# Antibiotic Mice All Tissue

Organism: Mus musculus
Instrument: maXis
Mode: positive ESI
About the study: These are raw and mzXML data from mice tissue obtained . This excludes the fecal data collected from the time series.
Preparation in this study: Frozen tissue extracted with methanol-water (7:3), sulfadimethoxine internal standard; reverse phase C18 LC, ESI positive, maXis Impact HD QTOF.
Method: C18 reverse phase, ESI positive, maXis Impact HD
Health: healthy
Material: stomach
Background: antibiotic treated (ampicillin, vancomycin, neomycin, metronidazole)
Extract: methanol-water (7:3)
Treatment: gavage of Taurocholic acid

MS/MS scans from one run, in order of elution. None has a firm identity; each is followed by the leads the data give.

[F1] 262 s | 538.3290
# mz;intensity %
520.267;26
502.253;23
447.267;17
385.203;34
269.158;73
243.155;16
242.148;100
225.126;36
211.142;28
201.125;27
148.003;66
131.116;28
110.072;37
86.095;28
Mass differences fit C3H9NO2 to 447.267. By mass alone: 86.095 C5H12N+. Often a marker: 86.095 (leucine or isoleucine immonium); isomers are possible.

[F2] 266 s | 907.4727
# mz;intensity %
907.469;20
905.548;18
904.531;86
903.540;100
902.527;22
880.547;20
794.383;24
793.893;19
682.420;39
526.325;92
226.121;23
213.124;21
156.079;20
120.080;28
By mass alone: 120.080 C8H10N+. Often a marker: 120.080 (phenylalanine immonium); isomers are possible.

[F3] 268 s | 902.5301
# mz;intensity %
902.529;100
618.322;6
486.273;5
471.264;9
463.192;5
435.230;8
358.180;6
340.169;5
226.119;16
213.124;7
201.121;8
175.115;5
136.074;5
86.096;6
By mass alone: 86.096 C5H12N+. Often a marker: 86.096 (leucine or isoleucine immonium); isomers are possible.

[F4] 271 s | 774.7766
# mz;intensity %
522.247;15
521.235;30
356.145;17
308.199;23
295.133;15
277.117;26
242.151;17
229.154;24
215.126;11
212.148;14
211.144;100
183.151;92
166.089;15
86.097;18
By mass alone: 86.097 C5H12N+. Often a marker: 86.097 (leucine or isoleucine immonium); isomers are possible.

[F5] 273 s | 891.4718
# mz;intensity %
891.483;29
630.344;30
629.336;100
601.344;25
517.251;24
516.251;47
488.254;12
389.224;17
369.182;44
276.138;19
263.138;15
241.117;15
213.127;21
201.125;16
Unknown.

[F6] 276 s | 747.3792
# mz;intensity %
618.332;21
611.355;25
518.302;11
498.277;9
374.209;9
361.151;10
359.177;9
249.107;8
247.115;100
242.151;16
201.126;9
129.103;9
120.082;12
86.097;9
By mass alone: 120.082 C8H10N+, 86.097 C5H12N+.

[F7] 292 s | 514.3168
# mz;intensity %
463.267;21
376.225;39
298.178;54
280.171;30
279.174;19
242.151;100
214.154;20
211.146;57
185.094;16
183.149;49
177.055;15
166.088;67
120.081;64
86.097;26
By mass alone: 120.081 C8H10N+, 86.097 C5H12N+. Often a marker: 120.081 (phenylalanine immonium), 86.097 (leucine or isoleucine immonium); isomers are possible.

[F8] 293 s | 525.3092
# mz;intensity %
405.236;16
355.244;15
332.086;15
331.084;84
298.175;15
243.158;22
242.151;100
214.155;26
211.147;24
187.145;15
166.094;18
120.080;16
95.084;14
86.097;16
By mass alone: 120.080 C8H10N+, 86.097 C5H12N+. Often a marker: 120.080 (phenylalanine immonium), 86.097 (leucine or isoleucine immonium); isomers are possible.

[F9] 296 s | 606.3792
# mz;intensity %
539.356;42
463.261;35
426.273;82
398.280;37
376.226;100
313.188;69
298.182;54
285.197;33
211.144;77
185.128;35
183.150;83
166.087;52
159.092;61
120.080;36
By mass alone: 166.087 C9H12NO2+, 120.080 C8H10N+. Often a marker: 120.080 (phenylalanine immonium); isomers are possible.

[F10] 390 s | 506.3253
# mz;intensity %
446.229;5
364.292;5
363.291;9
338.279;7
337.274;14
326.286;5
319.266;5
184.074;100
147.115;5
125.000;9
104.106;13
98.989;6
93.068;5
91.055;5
Tentatively the lipid LPC 17:2 (C25H48NO7P, [M+H]+). Estimated probability 0.59.
Peak formulas, by exact mass: 91.055 C7H7+; 104.106 C5H14NO+; 125.000 C2H6O4P+; 184.074 C5H15NO4P+; 337.274 C21H37O3+; 338.279 C17H41NO3P+; 363.291 C23H39O3+

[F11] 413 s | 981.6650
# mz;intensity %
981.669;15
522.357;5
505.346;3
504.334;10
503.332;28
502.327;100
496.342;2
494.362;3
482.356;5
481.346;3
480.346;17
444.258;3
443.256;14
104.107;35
Tentatively the lipid LPC O-16:1 (C24H50NO6P, [2M+Na]+). Another ion of the same compound would help confirm this. Estimated probability 0.56.
Peak formulas, by exact mass: 104.107 C5H14NO+; 981.669 C48H100N2NaO12P2+ precursor

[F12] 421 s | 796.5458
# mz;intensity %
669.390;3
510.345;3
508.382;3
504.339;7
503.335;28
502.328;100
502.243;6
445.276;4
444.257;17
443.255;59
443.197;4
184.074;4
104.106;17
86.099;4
Tentatively the lipid PC 34:2;O (C42H80NO9P, [M+Na]+). This spectrum alone may not be enough to confirm it. Estimated probability 0.50.
Peak formulas, by exact mass: 104.106 C5H14NO+

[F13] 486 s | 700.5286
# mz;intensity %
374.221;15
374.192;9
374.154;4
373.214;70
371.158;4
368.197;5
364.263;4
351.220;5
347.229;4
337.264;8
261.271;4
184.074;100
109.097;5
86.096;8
Tentative composition C39H75NO7P+. Likely class: Glycerophospholipids. Estimated probability 0.52.
Peak formulas, by exact mass: 86.096 C5H12N+; 368.197 C19H31NO4P+
